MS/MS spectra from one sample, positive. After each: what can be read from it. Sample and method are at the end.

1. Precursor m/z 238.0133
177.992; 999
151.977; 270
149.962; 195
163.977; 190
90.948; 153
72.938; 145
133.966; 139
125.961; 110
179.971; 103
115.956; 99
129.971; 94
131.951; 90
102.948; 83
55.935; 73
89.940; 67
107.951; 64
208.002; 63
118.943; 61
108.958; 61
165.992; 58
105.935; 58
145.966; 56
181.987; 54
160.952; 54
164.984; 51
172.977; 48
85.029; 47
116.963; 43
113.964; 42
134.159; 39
Reads as inorganic or metal-containing ion. (p = 0.80). RT = 695 s

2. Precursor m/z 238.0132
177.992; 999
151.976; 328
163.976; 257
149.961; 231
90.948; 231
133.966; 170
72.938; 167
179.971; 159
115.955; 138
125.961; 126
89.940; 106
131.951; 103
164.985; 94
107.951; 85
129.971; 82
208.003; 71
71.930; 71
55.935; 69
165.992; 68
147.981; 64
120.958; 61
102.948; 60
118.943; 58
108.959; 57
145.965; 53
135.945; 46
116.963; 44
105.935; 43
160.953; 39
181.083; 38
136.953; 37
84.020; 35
Reads as inorganic or metal-containing ion. (p = 0.80). RT = 689 s

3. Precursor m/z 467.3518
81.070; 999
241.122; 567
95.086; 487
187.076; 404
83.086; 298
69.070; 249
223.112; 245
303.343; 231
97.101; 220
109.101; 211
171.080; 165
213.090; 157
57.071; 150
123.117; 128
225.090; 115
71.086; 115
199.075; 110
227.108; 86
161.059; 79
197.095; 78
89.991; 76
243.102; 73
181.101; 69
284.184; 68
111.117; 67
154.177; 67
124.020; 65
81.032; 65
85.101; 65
Likely formula C31H46O3 ([M+H]+, ion C31H47O3+). Class: Prenol lipids. (p = 0.74). RT = 680 s.
Fragment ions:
  57.071 C4H9+
  69.070 C5H9+
  71.086 C5H11+
  81.070 C6H9+
  83.086 C6H11+
  85.101 C6H13+
  95.086 C7H11+
  97.101 C7H13+
  109.101 C8H13+
  111.117 C8H15+
  123.117 C9H15+
  171.080 C12H11O+
  181.101 C14H13+
  187.076 C12H11O2+
  199.075 C13H11O2+
  223.112 C16H15O+
  227.108 C15H15O2+
  243.102 C15H15O3+
Possible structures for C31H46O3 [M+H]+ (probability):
  Phytonadione epoxide, (E,2S,3R)-, CC(=CCC12OC1(C)C(=O)c1ccccc1C2=O)CCCC(C)CCCC(C)CCCC(C)C (0.18)
  omega-hydroxyphylloquinone, CC(=CCC1=C(C)C(=O)c2ccccc2C1=O)CCCC(C)CCCC(C)CCCC(C)CO (0.09)
  CC(=CCC1=C(C)C(=O)c2ccccc2C1=O)CC(O)CC(C)CCCC(C)CCCC(C)C (0.06)
  not listed (0.67)

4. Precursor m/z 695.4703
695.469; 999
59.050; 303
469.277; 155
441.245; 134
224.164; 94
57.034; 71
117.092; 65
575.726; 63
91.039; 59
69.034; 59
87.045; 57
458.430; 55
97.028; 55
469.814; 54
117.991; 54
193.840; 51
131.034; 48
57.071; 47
Fragments with one fitting formula: 131.034 C5H7O4+, 117.092 C6H13O2+, 91.039 C3H7O3+, 69.034 C4H5O+, 57.071 C4H9+, 57.034 C3H5O+. RT = 668 s

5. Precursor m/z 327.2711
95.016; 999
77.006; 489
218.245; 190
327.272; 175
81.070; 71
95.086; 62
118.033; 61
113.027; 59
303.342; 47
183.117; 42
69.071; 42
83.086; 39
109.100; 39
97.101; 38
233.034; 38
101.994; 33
Fragments with one fitting formula: 95.086 C7H11+, 81.070 C6H9+. RT = 699 s

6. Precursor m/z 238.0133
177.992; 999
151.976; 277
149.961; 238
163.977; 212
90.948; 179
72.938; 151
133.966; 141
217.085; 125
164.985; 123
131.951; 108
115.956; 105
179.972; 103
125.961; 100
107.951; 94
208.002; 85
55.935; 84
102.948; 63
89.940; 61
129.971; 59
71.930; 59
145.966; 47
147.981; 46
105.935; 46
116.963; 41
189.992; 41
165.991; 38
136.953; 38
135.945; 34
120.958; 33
Reads as inorganic or metal-containing ion. (p = 0.80). RT = 671 s

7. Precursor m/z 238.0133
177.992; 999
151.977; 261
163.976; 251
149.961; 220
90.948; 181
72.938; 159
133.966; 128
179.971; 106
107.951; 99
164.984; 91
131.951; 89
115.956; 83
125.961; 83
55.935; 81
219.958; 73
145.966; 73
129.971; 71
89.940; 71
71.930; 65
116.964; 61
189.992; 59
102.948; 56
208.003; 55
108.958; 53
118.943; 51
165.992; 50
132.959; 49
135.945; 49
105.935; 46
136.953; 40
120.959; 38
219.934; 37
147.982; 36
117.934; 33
Reads as inorganic or metal-containing ion. (p = 0.80). RT = 683 s

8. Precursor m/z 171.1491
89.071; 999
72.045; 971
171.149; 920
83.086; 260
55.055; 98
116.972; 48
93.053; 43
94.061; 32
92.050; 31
Likely formula C9H18N2O ([M+H]+, ion C9H19N2O+). (p = 0.90). RT = 677 s.
Fragment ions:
  55.055 C4H7+
  72.045 C3H6NO+ (C6H13N lost)
  83.086 C6H11+ (C3H8N2O lost)
  89.071 C3H9N2O+ (C6H10 lost)
  171.149 C9H19N2O+ precursor
Possible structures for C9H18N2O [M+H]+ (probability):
  3-Cyclohexyl-1,1-dimethylurea, CN(C)C(=O)NC1CCCCC1 (0.28)
  not listed (0.72)

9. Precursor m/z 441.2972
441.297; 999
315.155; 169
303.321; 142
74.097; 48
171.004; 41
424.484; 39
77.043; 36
Composition C26H42NaO4+; not identified further. This ion alone may not settle the call. RT = 700 s

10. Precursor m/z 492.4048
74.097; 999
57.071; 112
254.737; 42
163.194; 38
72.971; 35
Best ion formula, uncertain: C30H54NO4+. (p = 0.53). RT = 697 s.
Fragment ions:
  57.071 C4H9+

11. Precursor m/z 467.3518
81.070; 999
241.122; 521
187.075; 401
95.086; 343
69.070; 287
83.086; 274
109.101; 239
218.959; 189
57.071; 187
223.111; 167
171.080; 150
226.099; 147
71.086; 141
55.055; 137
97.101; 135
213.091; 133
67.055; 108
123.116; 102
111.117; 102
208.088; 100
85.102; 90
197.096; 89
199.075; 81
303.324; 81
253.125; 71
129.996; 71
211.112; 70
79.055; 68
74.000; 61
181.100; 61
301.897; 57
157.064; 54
Likely formula C31H46O3 ([M+H]+, ion C31H47O3+). Class: Prenol lipids. (p = 0.75). RT = 668 s.
Fragment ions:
  55.055 C4H7+
  57.071 C4H9+
  67.055 C5H7+
  69.070 C5H9+
  71.086 C5H11+
  79.055 C6H7+
  81.070 C6H9+
  83.086 C6H11+
  85.102 C6H13+
  95.086 C7H11+
  97.101 C7H13+
  109.101 C8H13+
  111.117 C8H15+
  123.116 C9H15+
  171.080 C12H11O+
  187.075 C12H11O2+
  208.088 C15H12O+•
  211.112 C15H15O+
  213.091 C14H13O2+
  223.111 C16H15O+
  226.099 C15H14O2+•
  241.122 C16H17O2+
Possible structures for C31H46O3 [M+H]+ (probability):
  Phytonadione epoxide, (E,2S,3R)-, CC(=CCC12OC1(C)C(=O)c1ccccc1C2=O)CCCC(C)CCCC(C)CCCC(C)C (0.18)
  omega-hydroxyphylloquinone, CC(=CCC1=C(C)C(=O)c2ccccc2C1=O)CCCC(C)CCCC(C)CCCC(C)CO (0.09)
  CC(=CCC1=C(C)C(=O)c2ccccc2C1=O)CC(O)CC(C)CCCC(C)CCCC(C)C (0.06)
  not listed (0.67)

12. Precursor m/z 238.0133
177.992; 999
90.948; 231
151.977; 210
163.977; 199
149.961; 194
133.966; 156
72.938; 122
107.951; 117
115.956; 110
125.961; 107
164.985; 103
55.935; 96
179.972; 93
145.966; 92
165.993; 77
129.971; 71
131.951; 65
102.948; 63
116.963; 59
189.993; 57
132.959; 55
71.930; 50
Reads as inorganic or metal-containing ion. (p = 0.80). RT = 701 s

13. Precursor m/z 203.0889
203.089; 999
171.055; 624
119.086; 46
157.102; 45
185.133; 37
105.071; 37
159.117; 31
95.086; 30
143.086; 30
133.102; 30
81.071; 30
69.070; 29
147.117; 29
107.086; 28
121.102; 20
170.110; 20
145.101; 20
Fragments with one fitting formula: 157.102 C12H13+, 119.086 C9H11+, 105.071 C8H9+. RT = 690 s

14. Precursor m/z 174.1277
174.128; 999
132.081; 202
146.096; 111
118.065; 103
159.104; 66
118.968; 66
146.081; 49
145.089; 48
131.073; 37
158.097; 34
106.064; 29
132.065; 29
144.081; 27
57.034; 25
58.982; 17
Likely 2,2,4-Trimethyl-1,2-dihydroquinoline, CC1=CC(C)(C)Nc2ccccc21 (C12H15N, [M+H]+). Class: Quinolines and derivatives. (p = 0.84). RT = 693 s.
Fragment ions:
  106.064 C7H8N+ (C5H8 lost)
  118.065 C8H8N+ (C4H8 lost)
  131.073 C9H9N+•
  132.081 C9H10N+ (C3H6 lost)
  144.081 C10H10N+ (C2H6 lost)
  145.089 C10H11N+•
  146.096 C10H12N+ (C2H4 lost)
  158.097 C11H12N+ (CH4 lost)
  159.104 C11H13N+•
  174.128 C12H16N+ precursor
Possible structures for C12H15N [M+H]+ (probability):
  2,2,4-Trimethyl-1,2-dihydroquinoline, CC1=CC(C)(C)Nc2ccccc21 (0.84)
  not listed (0.16)

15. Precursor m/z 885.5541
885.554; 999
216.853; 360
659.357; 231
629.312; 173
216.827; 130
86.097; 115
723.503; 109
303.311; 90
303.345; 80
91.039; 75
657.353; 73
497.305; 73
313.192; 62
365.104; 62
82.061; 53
Neutral losses: C6H10O5 to 723.503. Fragments with one fitting formula: 91.039 C3H7O3+, 86.097 C5H12N+. Often a marker: 86.097 (leucine or isoleucine immonium); isomers are possible. RT = 672 s

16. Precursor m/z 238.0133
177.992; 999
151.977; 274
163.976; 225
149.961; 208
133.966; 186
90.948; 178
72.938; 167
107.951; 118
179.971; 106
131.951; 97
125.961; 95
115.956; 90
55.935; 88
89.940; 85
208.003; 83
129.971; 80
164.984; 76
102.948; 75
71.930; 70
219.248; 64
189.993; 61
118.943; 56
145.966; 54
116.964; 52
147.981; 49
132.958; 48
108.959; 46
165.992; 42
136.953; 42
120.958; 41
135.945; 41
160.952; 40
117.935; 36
Reads as inorganic or metal-containing ion. (p = 0.80). RT = 677 s

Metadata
Instrument: Q Exactive HF
Preparation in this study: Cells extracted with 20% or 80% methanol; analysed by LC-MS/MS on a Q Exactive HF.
Medium: BG11
Run type: medium control
Extract: 80% methanol
Study: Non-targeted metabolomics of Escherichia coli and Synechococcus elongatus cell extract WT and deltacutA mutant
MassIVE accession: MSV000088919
